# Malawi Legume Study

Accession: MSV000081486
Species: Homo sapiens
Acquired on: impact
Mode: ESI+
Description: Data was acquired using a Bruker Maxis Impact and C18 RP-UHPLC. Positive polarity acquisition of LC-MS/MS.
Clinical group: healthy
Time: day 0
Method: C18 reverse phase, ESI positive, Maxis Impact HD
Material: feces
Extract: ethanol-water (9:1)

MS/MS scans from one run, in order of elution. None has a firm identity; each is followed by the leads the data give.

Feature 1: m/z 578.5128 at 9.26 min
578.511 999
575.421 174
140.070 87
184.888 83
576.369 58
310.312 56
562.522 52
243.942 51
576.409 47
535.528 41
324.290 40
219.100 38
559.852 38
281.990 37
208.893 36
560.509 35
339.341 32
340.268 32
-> Ion formula C34H69NNaO4+; adduct and structure open. Another ion of the same compound would help confirm this.

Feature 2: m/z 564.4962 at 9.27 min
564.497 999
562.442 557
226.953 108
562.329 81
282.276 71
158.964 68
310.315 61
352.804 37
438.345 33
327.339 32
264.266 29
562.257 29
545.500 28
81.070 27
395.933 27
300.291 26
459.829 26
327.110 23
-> Ion formula C33H67NNaO4+; adduct and structure open. Another ion of the same compound would help confirm this.

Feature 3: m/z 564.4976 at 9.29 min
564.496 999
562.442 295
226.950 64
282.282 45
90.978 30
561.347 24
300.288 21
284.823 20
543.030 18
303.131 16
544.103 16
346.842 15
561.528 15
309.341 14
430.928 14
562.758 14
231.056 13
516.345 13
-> Ion formula C33H67NNaO4+; adduct and structure open. Another ion of the same compound would help confirm this.

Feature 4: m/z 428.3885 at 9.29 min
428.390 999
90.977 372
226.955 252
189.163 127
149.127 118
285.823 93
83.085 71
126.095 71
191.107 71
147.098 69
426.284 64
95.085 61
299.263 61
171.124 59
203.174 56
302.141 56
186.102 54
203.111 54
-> By mass alone: 83.085 C6H11+.

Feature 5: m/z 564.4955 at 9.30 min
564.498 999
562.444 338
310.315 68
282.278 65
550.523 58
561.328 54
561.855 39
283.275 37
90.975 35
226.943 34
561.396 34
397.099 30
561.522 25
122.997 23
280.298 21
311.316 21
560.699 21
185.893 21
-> Ion formula C33H67NNaO4+; adduct and structure open. Another ion of the same compound would help confirm this.

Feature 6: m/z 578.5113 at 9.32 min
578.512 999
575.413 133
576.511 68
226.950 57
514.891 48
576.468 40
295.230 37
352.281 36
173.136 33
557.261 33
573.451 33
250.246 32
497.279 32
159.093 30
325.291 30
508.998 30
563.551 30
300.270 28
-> Ion formula C34H69NNaO4+; adduct and structure open. Another ion of the same compound would help confirm this.

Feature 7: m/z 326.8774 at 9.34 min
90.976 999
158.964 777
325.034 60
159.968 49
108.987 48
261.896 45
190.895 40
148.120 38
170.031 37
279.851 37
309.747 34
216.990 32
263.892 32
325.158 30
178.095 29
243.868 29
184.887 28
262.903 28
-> Likely salt cluster ion: C2H4O4Cl2F3Na3K+. Confidence 0.97.

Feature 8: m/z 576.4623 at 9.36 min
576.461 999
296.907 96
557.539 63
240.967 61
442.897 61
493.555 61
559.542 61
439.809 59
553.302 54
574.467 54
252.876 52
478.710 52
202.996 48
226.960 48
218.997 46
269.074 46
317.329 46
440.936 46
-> Ion formula C33H63NNaO5+; adduct and structure open. Another ion of the same compound would help confirm this.

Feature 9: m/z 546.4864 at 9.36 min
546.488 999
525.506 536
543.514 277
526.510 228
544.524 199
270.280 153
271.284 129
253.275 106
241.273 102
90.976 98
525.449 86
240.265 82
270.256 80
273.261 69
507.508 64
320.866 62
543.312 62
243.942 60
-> Ion formula C33H65NNaO3+; adduct and structure open. Another ion of the same compound would help confirm this. Much of the strong signal is not assigned to this ion.

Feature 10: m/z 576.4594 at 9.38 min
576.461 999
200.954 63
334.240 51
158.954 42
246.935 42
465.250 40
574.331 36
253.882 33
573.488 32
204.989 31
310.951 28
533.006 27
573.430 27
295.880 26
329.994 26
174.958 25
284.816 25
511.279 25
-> Ion formula C33H63NNaO5+; adduct and structure open. Another ion of the same compound would help confirm this.

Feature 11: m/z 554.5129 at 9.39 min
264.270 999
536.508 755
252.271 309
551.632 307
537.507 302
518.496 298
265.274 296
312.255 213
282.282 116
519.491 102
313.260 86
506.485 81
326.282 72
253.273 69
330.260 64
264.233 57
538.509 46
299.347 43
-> C34H68NO4+; most likely C34H67NO4 as [M+H]+. No structure assigned. A better scan would help confirm this. Confidence 0.80.
Peaks: 536.508 = C34H66NO3+; 518.496 = C34H64NO2+; 312.255 = C18H34NO3+; 264.270 = C18H34N+; 264.233 = C17H30NO+

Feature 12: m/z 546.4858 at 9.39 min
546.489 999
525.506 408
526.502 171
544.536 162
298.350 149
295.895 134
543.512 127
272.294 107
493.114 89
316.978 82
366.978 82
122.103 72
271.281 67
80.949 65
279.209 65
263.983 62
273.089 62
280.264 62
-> Ion formula C33H65NNaO3+; adduct and structure open. Another ion of the same compound would help confirm this.

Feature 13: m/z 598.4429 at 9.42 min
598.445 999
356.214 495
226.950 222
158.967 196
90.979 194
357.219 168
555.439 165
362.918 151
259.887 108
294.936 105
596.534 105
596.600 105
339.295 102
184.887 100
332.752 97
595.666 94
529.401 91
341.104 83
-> Precursor loses HNCO to 555.439.

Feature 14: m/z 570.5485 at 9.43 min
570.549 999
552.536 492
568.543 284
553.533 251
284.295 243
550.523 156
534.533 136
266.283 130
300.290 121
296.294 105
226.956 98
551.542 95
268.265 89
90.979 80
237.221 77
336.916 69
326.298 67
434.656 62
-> C35H72NO4+; most likely C35H71NO4 as [M+H]+. No structure assigned.

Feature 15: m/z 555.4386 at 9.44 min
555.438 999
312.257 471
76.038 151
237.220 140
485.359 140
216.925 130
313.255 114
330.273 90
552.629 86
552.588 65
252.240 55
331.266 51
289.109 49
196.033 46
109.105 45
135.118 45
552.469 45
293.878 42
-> By mass alone: 76.038 C2H6NO2+.
